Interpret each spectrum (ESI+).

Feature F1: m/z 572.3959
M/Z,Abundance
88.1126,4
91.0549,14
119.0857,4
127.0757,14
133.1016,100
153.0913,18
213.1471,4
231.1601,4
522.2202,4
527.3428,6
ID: Ion C34H54NO6+, likely [M+NH4]+ of C34H50O6; structure open. Estimated probability 0.87. Elutes at 2.6 min.
Fragment ions: m/z 91.0549 C7H7+; m/z 119.0857 C9H11+; m/z 127.0757 C7H11O2+; m/z 133.1016 C10H13+; m/z 153.0913 C9H13O2+; m/z 231.1601 C12H23O4+

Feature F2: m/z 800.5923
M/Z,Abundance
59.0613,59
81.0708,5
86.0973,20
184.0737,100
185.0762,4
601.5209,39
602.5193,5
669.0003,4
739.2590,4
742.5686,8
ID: Fragments with one fitting formula: 86.0973 C5H12N+, 59.0613 C2H7N2+. No confident formula. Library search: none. Elutes at 8.5 min.

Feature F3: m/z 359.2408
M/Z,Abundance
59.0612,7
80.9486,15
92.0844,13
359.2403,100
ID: Ion formula C17H36NaO6+; adduct and structure open. This ion alone may not settle the call. Elutes at 14.3 min.

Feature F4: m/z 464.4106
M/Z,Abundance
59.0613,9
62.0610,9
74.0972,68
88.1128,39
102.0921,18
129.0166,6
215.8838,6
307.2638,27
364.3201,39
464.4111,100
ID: Fragments with one fitting formula: 102.0921 C5H12NO+, 88.1128 C5H14N+, 74.0972 C4H12N+, 62.0610 C2H8NO+, 59.0613 C2H7N2+. No confident formula. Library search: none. Elutes at 2.4 min.

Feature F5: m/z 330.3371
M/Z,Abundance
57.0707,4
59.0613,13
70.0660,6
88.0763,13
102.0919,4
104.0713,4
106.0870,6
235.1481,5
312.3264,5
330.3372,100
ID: Ion formula C20H44NO2+; adduct and structure open. Estimated probability 1.00. Elutes at 1.6 min.
Fragment ions: m/z 57.0707 C4H9+; m/z 312.3264 C20H42NO+; m/z 330.3372 C20H44NO2+ precursor

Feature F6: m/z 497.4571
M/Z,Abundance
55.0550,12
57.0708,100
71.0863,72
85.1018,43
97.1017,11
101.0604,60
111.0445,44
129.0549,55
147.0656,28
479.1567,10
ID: Best ion formula, uncertain: C31H61O4+. Estimated probability 0.81. Elutes at 10.7 min.
Fragment ions: m/z 55.0550 C4H7+; m/z 57.0708 C4H9+; m/z 71.0863 C5H11+; m/z 85.1018 C6H13+; m/z 97.1017 C7H13+; m/z 101.0604 C5H9O2+; m/z 111.0445 C6H7O2+; m/z 129.0549 C6H9O3+; m/z 147.0656 C6H11O4+

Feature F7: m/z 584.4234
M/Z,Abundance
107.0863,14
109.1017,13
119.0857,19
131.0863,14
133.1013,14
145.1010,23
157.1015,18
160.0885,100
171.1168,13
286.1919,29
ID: Fragments with one fitting formula: 157.1015 C12H13+, 133.1013 C10H13+, 131.0863 C10H11+, 119.0857 C9H11+, 109.1017 C8H13+, 107.0863 C8H11+. No confident formula. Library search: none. Elutes at 3.5 min.

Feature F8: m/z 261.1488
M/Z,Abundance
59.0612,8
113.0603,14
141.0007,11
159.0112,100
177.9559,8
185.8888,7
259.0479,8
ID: Fragments with one fitting formula: 113.0603 C6H9O2+, 59.0612 C2H7N2+. No confident formula. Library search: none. Elutes at 16.5 min.

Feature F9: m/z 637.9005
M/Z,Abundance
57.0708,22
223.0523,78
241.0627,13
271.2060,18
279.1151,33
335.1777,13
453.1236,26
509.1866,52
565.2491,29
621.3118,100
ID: Fragments with one fitting formula: 57.0708 C4H9+. No confident formula. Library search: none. Elutes at 3.9 min.

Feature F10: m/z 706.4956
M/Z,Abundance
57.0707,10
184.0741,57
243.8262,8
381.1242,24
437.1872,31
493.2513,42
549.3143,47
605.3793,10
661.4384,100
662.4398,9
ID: Mass differences fit C2H7N to 661.4384. Fragments with one fitting formula: 57.0707 C4H9+. No confident formula. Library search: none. Elutes at 8.3 min.

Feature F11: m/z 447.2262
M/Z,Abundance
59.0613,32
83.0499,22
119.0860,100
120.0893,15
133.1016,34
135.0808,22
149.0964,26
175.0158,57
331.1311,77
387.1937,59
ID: Fragments with one fitting formula: 133.1016 C10H13+, 119.0860 C9H11+, 83.0499 C5H7O+, 59.0613 C2H7N2+. Tentative formulas, best first: C25H32N2NaO4+ (score 0.08, explains 100%). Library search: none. Elutes at 1.0 min.

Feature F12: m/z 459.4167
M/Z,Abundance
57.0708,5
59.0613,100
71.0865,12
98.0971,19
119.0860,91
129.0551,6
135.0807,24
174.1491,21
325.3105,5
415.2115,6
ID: Fragments with one fitting formula: 129.0551 C6H9O3+, 119.0860 C9H11+, 98.0971 C6H12N+, 71.0865 C5H11+, 59.0613 C2H7N2+, 57.0708 C4H9+. Tentative formulas, best first: C26H55N2O4+ (score 0.44, explains 91%). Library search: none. Elutes at 3.7 min.

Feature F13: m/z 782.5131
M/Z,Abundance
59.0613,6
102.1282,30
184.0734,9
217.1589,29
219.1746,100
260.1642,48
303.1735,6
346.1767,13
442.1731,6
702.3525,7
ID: Fragments with one fitting formula: 102.1282 C6H16N+, 59.0613 C2H7N2+. No confident formula. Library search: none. Elutes at 4.7 min.

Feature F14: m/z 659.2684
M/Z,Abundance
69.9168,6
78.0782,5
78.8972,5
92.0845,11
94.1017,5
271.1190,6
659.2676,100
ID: Best ion formula, uncertain: C33H50KO7P2+. This ion alone may not settle the call. Elutes at 3.9 min.

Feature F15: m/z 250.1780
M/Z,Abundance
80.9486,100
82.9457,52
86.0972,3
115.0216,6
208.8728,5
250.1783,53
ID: Ion formula C13H25NNaO2+; adduct and structure open. This ion alone may not settle the call. Much of the strong signal is not assigned to this ion. Elutes at 0.8 min.

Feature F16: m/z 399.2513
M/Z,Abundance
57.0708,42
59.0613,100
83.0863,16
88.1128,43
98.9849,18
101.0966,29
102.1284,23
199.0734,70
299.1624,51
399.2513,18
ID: Best ion formula, uncertain: C18H40O7P+. Class: Organic phosphoric acids and derivatives. A better scan would help confirm this. Estimated probability 0.80. Elutes at 1.2 min.
Fragment ions: m/z 57.0708 C4H9+; m/z 83.0863 C6H11+; m/z 98.9849 H4O4P+; m/z 101.0966 C6H13O+; m/z 199.0734 C6H16O5P+; m/z 299.1624 C12H28O6P+; m/z 399.2513 C18H40O7P+ precursor

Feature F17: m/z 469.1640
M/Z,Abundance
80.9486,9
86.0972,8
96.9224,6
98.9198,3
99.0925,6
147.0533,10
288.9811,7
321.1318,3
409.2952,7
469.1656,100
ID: Fragments with one fitting formula: 99.0925 C5H11N2+, 86.0972 C5H12N+. Possible markers: 86.0972 (leucine or isoleucine immonium). No confident formula. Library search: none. Elutes at 0.8 min.

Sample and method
Organism: Homo sapiens
Run details: material: plasma; extract: chloroform/methanol (2:1); method: positive mode (ESI+)
Dataset: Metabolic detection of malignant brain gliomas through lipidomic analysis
